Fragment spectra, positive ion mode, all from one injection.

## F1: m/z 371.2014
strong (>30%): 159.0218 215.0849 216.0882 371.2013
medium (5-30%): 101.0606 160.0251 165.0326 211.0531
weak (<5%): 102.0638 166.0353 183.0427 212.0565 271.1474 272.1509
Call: Reads as metal adduct ion. RT = 18.8 min

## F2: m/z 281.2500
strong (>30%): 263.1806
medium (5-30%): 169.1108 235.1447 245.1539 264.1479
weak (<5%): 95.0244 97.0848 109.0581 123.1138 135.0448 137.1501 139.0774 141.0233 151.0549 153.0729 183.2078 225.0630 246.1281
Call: Tentative composition C18H33O2+. This ion alone may not settle the call. Some main peaks are unassigned, so the spectrum may be mixed. RT = 18.7 min

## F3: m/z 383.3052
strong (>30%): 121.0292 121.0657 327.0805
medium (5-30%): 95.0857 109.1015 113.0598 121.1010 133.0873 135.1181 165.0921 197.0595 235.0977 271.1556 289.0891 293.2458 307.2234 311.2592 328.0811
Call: Low-mass fragments fit 135.1181 C10H15+, 133.0873 C6H13O3+, 121.0657 C8H9O+, 109.1015 C8H13+, 95.0857 C7H11+. RT = 18.7 min

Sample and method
Source: Mus musculus
Mass spectrometer: LTQ Orbitrap Velos
Preparation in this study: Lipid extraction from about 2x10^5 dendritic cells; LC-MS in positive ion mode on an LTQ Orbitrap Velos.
This injection: time: 4 h; material: dendritic cells; method: lipidomics, positive mode, LTQ Orbitrap Velos; treatment: mock inoculum
Title: Mouse dendritic cell lipidome response to wild-type West Nile virus (WNV-NY)
